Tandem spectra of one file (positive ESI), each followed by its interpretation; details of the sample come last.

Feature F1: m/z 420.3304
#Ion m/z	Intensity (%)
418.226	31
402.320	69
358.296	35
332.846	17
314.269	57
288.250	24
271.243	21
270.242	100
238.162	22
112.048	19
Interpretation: Losses from the precursor: H2O to 402.320. Ion formula C22H46NO6+; adduct and structure open. This scan alone may not settle the call. RT = 321 s

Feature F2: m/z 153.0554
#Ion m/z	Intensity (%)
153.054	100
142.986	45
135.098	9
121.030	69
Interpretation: Losses from the precursor: CH4O to 121.030. Tentative composition C8H9O3+. RT = 269 s.
Ranked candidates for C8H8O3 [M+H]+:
  0.37 Methyl salicylate, COC(=O)c1ccccc1O
  0.63 something else

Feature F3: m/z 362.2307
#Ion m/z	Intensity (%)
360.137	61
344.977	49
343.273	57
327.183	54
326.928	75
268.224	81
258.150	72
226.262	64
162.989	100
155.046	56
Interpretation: Tentative composition C19H33NNaO4+. This ion alone may not settle the call. RT = 348 s

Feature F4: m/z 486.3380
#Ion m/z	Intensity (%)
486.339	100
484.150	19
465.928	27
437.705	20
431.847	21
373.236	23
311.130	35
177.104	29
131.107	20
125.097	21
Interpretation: Tentative composition C24H49NNaO7+. This ion alone may not settle the call. Much of the strong signal is not assigned to this ion. RT = 329 s

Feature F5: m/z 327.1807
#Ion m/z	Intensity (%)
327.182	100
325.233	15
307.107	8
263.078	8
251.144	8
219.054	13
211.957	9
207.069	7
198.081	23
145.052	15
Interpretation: No formula scored well. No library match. RT = 387 s

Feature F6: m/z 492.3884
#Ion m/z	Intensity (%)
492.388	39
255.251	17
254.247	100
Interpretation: Tentative composition C26H54NO7+. RT = 366 s

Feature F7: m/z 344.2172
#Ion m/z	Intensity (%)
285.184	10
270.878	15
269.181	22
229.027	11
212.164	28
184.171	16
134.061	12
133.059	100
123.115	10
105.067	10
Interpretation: Main product ions: 212.164 C12H22NO2+, 184.171 C11H22NO+, 133.059 C4H9N2O3+, 105.067 C3H9N2O2+. Tentative composition C16H30N3O5+. RT = 255 s

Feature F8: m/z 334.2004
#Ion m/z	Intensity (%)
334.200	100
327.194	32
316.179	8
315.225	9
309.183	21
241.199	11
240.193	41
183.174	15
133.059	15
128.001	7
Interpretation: Tentative composition C17H29NNaO4+. This ion alone may not settle the call. RT = 306 s

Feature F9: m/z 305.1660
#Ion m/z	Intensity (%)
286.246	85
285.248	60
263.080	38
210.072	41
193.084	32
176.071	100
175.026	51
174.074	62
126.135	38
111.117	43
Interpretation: Small ions: 111.117 C8H15+. No formula scored well. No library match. RT = 387 s

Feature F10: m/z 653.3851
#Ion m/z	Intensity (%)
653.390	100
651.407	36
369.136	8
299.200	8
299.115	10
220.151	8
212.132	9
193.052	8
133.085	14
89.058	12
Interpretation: Small ions: 89.058 C4H9O2+. Often a marker: 89.058 (polyethylene glycol unit); isomers are possible. No formula scored well. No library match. RT = 353 s

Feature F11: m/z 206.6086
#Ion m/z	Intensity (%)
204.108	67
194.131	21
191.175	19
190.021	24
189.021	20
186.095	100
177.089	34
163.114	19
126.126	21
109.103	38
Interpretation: No formula scored well. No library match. RT = 306 s

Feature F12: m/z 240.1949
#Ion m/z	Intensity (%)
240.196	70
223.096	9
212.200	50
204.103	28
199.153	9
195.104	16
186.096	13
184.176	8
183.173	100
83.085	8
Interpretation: Losses from the precursor: CO to 212.200. Small ions: 83.085 C6H11+. Ranked ion formulas (unconfirmed): C14H26NO2+ (40% of fragment height). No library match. RT = 306 s

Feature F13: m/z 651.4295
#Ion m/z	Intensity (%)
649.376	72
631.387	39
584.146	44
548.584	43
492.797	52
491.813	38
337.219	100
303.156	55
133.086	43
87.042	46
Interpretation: Tentative composition C32H60N4NaO8+. This ion alone may not settle the call. RT = 308 s

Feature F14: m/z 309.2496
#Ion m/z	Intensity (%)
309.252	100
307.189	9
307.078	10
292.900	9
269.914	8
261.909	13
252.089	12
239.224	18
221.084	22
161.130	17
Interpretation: Ion formula C16H34N2NaO2+; adduct and structure open. This ion alone may not settle the call. RT = 271 s

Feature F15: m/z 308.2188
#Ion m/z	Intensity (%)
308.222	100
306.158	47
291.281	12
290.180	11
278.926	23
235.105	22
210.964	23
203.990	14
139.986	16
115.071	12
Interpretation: Tentative composition C16H31NNaO3+. This ion alone may not settle the call. Much of the strong signal is not assigned to this ion. RT = 349 s

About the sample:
Organism: Homo sapiens
Acquired on: maXis
Extract: ethanol-water 1:1
Material: facial skin swab
Clinical group: healthy
Method: C18 reverse phase, ESI positive, maXis
Dataset: Shiseido skin samples
